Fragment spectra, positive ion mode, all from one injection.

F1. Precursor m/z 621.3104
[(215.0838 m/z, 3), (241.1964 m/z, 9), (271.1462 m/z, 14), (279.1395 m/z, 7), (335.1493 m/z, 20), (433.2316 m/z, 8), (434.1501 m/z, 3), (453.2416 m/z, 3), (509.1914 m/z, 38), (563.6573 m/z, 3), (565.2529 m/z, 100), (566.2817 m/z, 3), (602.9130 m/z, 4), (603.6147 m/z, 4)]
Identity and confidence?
Ion formula C33H51O7P2+; adduct and structure open. This scan alone may not settle the call. tR 41.1 min.

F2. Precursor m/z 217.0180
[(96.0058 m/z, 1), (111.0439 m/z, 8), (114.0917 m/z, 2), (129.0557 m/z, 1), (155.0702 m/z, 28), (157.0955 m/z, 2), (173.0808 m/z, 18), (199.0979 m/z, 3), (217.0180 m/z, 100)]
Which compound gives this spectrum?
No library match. No confident formula. By mass alone: 111.0439 C6H7O2+. tR 40.9 min.

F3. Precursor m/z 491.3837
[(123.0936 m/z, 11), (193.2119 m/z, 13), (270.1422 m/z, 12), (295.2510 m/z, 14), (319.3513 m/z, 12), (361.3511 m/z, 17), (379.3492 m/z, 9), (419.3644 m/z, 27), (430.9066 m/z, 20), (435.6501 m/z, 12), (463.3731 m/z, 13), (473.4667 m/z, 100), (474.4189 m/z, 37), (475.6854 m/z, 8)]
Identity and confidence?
Ion formula probably C29H51N2O4+. This scan alone may not settle the call. tR 40.8 min.

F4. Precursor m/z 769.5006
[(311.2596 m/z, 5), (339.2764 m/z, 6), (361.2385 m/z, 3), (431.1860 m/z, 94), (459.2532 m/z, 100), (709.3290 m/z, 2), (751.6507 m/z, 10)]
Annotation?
Ion formula probably C40H75NaO10P+. This ion alone may not settle the call. tR 41.1 min.

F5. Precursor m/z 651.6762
[(164.9194 m/z, 8), (184.0726 m/z, 11), (195.9205 m/z, 8), (240.7966 m/z, 7), (299.7509 m/z, 6), (326.3416 m/z, 100) <C21H44NO+>, (327.4053 m/z, 7), (328.8879 m/z, 6), (418.8474 m/z, 7), (445.6830 m/z, 6), (509.7863 m/z, 7), (517.1725 m/z, 9), (581.9219 m/z, 6), (641.6382 m/z, 7)]
What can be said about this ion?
Ion formula probably C42H87N2O2+. This scan alone may not settle the call. (p = 0.71). tR 40.7 min.

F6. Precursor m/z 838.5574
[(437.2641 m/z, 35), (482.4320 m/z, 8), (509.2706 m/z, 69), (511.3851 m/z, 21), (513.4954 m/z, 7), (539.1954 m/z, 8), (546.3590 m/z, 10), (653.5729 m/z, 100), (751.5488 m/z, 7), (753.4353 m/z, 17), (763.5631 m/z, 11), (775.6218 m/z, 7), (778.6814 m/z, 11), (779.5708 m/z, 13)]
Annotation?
Ion formula probably C46H81NO10P+. This scan alone may not settle the call. tR 41.0 min.

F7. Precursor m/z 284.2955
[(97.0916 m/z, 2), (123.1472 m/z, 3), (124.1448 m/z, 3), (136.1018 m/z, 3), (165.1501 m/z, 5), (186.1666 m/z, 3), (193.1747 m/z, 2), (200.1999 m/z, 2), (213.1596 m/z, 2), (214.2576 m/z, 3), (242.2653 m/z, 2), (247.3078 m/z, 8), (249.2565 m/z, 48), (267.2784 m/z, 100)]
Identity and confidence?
Ion formula probably C18H38NO+. This scan alone may not settle the call. tR 41.3 min.

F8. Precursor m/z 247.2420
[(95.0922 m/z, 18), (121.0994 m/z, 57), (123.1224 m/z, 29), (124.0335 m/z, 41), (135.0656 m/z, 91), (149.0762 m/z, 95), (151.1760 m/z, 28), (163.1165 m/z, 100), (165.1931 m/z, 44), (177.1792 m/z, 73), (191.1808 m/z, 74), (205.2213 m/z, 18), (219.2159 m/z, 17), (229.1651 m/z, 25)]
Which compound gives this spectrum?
Ion formula C18H31+; adduct and structure open. This scan alone may not settle the call. Much of the strong signal is not assigned to this ion. tR 40.9 min.

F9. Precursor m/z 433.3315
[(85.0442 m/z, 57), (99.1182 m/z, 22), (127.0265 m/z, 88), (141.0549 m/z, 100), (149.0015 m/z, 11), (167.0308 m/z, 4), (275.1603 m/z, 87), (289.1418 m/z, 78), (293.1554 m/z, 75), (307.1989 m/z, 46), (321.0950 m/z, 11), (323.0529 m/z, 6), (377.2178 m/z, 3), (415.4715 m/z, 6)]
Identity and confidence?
Ion formula probably C27H45O4+. This scan alone may not settle the call. Much of the strong signal is not assigned to this ion. tR 41.2 min.

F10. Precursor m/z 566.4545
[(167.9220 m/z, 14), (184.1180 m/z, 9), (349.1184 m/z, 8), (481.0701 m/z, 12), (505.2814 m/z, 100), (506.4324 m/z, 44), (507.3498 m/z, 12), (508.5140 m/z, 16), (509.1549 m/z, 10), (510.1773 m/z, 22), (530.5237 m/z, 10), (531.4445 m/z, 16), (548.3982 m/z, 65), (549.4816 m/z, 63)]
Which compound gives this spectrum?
Ion formula C30H65NO6P+; adduct and structure open. This scan alone may not settle the call. tR 41.3 min.

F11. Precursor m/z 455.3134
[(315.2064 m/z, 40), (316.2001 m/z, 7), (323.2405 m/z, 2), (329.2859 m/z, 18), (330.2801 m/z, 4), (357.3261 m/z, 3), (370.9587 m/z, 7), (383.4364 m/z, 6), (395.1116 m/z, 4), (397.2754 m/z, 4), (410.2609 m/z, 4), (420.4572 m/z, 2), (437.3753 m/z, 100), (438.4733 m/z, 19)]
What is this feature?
Ion formula probably C27H44NaO4+. This scan alone may not settle the call. tR 40.7 min.

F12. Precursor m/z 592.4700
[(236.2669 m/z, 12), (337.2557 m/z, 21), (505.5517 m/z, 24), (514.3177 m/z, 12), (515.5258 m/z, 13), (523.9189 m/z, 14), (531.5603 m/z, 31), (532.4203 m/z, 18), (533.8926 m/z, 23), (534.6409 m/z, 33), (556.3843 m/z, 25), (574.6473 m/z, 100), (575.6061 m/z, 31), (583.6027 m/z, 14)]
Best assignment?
Ion formula C32H67NO6P+; adduct and structure open. This scan alone may not settle the call. tR 41.0 min.

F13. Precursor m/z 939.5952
[(302.2280 m/z, 8), (317.2858 m/z, 8), (631.5282 m/z, 9) <C40H71O5+>, (661.5989 m/z, 100) <C39H81O7+>, (662.6709 m/z, 45), (853.6992 m/z, 13), (854.6545 m/z, 9), (868.9787 m/z, 10), (876.5169 m/z, 10), (880.6705 m/z, 10), (881.6520 m/z, 21), (896.6025 m/z, 9), (912.7395 m/z, 12), (921.6467 m/z, 13)]
Annotation?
Tentatively the lipid PI 42:5;O (C51H89O14P, [M+H-H2O]+). (p = 0.56). tR 41.2 min.

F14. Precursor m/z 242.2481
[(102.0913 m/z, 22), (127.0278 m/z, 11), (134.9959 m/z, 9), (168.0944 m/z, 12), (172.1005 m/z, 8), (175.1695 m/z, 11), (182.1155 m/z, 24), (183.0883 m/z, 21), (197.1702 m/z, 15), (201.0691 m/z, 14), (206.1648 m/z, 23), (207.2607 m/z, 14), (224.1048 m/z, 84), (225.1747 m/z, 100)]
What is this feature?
Ion formula probably C15H32NO+. This scan alone may not settle the call. Much of the strong signal is not assigned to this ion. tR 41.2 min.

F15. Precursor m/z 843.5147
[(339.3091 m/z, 2), (407.2820 m/z, 13), (459.2810 m/z, 36), (505.2727 m/z, 100) <C28H42O6P+>, (825.6457 m/z, 10)]
Best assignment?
Ion formula probably C46H77NaO10P+. tR 41.1 min.

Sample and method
Species: Homo sapiens
Instrument: LTQ Orbitrap Velos
Time: 7 hours
Material: Calu-3 2B4 cells
Treatment: MERS-CoV delta35 mutant infection
Method: lipidomics, positive mode
Data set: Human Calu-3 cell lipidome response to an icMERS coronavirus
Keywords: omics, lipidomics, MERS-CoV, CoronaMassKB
